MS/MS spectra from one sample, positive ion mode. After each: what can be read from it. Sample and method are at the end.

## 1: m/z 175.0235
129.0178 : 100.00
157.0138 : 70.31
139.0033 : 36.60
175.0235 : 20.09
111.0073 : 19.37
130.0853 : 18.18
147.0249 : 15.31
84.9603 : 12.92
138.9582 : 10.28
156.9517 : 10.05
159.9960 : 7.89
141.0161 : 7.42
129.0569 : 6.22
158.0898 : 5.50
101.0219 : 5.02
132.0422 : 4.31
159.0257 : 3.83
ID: Neutral losses: H2O to 157.0138, 2 H2O to 139.0033, CH2O2 to 129.0178, CH2O2 + H2O to 111.0073. [M+H-H2O]+ of C6H8O7; best candidate, uncertain: Citric acid, O=C(O)CC(O)(CC(=O)O)C(=O)O. This scan alone may not settle the call. Observed at 21 s.
Chance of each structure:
Citric acid, O=C(O)CC(O)(CC(=O)O)C(=O)O as [M+H-H2O]+ (62%)
Aconitic acid, O=C(O)C=C(CC(=O)O)C(=O)O as [M+H]+ (7%)
something else (31%)

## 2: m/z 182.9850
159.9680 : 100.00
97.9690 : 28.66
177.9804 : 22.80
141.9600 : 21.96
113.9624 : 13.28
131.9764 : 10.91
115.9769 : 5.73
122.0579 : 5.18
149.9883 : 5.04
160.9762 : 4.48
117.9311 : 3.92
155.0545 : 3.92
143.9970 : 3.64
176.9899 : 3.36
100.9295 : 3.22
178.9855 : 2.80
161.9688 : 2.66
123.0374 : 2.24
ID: Likely inorganic or metal-containing ion. Observed at 55 s.

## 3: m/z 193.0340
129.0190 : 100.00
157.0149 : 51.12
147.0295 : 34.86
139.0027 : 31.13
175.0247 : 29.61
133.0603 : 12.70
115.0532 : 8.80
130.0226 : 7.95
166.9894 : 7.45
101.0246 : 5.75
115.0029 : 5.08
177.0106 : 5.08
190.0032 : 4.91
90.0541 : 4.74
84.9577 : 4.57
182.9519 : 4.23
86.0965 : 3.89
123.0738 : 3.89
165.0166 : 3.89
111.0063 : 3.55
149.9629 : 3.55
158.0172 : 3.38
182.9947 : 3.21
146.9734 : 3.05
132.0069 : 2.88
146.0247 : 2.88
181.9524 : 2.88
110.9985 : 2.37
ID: Neutral losses: H2O to 175.0247, CH2O2 to 147.0295, 3 H2O to 139.0027, CH2O2 + H2O to 129.0190. [M+H]+ of C6H8O7, probably Citric acid, O=C(O)CC(O)(CC(=O)O)C(=O)O. This scan alone may not settle the call. Observed at 24 s.
Chance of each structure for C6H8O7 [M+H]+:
Citric acid, O=C(O)CC(O)(CC(=O)O)C(=O)O (83%)
something else (17%)

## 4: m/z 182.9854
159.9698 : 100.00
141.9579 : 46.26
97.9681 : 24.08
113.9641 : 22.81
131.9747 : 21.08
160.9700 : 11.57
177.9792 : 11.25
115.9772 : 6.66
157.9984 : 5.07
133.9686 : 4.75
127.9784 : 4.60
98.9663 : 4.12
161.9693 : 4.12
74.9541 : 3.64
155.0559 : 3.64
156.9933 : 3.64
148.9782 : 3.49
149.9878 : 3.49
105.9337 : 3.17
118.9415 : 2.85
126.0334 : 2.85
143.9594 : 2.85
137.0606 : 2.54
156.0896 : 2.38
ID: Likely inorganic or metal-containing ion. Observed at 58 s.

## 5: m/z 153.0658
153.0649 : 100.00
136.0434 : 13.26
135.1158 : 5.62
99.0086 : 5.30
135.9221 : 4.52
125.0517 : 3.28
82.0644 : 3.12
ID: The ion is C7H9N2O2+. Observed at 48 s.

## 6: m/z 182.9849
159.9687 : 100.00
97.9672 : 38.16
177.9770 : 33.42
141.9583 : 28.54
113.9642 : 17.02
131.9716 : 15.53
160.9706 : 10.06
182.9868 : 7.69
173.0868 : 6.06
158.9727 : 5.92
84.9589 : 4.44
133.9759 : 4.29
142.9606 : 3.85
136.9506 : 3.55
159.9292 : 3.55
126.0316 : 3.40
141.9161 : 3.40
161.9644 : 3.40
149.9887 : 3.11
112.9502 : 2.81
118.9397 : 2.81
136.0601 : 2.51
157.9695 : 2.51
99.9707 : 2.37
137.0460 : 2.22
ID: Likely inorganic or metal-containing ion. Observed at 58 s.

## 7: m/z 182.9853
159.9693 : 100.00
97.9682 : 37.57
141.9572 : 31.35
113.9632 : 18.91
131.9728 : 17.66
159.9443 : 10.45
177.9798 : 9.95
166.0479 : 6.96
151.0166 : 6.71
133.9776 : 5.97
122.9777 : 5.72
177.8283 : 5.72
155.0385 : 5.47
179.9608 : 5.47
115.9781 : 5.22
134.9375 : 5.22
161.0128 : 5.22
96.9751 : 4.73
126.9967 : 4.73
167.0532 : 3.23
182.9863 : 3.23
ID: Likely inorganic or metal-containing ion. Observed at 28 s.

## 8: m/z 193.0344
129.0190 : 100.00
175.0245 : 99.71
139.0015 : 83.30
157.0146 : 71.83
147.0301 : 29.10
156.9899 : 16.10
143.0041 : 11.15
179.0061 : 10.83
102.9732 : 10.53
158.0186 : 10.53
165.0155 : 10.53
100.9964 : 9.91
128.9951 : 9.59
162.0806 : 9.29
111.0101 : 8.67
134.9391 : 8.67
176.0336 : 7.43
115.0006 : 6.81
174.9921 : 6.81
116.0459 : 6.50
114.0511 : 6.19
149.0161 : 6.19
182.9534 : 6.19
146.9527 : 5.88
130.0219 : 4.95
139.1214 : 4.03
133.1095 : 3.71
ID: Neutral losses: H2O to 175.0245, CH2O2 to 147.0301, 3 H2O to 139.0015, CH2O2 + H2O to 129.0190. [M+H]+ of C6H8O7, probably Citric acid, O=C(O)CC(O)(CC(=O)O)C(=O)O. This scan alone may not settle the call. Observed at 25 s.
Chance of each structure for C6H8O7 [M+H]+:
Citric acid, O=C(O)CC(O)(CC(=O)O)C(=O)O (83%)
something else (17%)

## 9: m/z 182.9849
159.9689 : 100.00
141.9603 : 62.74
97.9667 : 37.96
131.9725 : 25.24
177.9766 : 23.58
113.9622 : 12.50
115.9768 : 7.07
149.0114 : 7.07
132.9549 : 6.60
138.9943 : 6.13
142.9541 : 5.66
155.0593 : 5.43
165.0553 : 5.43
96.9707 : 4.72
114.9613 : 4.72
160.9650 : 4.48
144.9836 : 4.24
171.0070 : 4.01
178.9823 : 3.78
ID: Likely inorganic or metal-containing ion. Observed at 57 s.

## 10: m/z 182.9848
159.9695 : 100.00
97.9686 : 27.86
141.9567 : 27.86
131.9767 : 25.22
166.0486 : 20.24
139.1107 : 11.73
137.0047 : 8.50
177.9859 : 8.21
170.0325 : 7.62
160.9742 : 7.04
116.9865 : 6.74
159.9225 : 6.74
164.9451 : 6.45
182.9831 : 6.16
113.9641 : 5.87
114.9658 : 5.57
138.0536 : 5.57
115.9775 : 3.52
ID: Likely inorganic or metal-containing ion. Observed at 26 s.

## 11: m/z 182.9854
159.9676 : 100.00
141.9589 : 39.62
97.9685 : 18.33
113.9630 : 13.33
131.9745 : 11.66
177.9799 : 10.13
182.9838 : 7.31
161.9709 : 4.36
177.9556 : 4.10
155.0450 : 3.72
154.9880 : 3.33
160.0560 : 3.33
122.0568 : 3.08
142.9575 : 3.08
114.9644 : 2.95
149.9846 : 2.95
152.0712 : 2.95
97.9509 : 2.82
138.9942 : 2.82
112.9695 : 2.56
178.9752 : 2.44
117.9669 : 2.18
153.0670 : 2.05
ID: Likely inorganic or metal-containing ion. Observed at 56 s.

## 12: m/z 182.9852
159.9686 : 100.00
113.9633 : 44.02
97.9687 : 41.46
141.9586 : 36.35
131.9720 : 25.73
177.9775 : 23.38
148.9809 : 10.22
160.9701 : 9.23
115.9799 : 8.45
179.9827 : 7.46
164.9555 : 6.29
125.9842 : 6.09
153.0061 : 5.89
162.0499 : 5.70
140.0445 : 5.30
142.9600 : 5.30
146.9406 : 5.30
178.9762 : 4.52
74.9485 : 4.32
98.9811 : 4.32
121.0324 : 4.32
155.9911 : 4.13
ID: Likely inorganic or metal-containing ion. Observed at 54 s.

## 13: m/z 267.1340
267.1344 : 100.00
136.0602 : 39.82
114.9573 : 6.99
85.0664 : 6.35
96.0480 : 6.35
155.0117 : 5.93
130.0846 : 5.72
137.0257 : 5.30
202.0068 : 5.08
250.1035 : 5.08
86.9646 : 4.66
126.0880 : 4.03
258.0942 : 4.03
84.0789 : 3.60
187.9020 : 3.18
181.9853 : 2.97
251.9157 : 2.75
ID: Ion formula probably C13H19N2O4+. The call may need more than this one scan. Observed at 48 s.

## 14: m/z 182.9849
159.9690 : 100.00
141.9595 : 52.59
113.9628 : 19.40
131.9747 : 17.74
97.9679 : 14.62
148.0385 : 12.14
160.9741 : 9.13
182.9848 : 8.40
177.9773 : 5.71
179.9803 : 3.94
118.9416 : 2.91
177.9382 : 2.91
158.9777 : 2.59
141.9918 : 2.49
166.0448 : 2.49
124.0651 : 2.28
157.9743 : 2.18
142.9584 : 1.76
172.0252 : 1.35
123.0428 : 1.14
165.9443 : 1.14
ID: Likely inorganic or metal-containing ion. Observed at 49 s.

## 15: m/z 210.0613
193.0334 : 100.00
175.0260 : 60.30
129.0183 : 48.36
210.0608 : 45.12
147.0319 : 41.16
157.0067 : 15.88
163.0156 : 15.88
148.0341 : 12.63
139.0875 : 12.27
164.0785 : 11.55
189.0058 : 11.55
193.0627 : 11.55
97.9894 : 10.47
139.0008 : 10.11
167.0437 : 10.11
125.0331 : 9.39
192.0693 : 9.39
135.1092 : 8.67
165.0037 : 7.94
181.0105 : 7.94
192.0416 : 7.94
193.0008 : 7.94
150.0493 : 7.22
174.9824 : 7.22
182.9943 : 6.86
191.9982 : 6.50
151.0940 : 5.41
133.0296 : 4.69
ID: Fragments: 193.0334 C6H9O7+, 129.0183 C5H5O4+. The ion is C6H12NO7+. Observed at 22 s.

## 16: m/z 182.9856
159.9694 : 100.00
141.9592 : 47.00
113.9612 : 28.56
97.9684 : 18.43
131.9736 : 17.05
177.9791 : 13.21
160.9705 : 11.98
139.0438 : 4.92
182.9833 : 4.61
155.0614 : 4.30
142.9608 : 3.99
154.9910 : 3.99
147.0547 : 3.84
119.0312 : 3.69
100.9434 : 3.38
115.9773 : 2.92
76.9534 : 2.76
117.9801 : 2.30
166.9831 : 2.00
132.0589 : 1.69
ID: Likely inorganic or metal-containing ion. Observed at 54 s.

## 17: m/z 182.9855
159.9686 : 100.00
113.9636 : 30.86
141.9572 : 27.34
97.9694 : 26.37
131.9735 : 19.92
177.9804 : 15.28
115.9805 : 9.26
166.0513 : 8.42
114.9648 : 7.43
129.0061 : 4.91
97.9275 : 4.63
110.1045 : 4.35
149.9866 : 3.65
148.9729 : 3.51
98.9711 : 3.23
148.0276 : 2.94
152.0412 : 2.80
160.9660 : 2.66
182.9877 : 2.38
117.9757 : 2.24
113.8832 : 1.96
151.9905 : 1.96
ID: Likely inorganic or metal-containing ion. Observed at 52 s.

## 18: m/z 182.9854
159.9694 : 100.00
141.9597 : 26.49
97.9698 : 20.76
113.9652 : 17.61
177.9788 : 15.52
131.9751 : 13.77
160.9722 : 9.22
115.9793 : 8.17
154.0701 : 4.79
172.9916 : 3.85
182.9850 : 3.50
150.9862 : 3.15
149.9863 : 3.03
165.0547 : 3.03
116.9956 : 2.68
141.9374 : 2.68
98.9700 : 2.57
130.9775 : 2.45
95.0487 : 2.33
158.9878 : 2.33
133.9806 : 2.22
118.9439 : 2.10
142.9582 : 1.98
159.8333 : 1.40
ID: Likely inorganic or metal-containing ion. Observed at 59 s.

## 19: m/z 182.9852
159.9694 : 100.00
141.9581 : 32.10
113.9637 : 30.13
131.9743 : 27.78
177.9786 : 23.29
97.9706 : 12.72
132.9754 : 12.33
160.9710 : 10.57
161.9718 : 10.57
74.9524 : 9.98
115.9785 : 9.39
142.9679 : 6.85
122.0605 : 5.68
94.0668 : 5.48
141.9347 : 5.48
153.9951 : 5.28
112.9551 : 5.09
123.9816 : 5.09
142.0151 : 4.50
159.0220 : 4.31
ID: Likely inorganic or metal-containing ion. Observed at 53 s.

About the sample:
Species: Mus musculus
MS platform: maXis
Sample metadata: treatment: saline, Streptococcus; material: urine
Dataset: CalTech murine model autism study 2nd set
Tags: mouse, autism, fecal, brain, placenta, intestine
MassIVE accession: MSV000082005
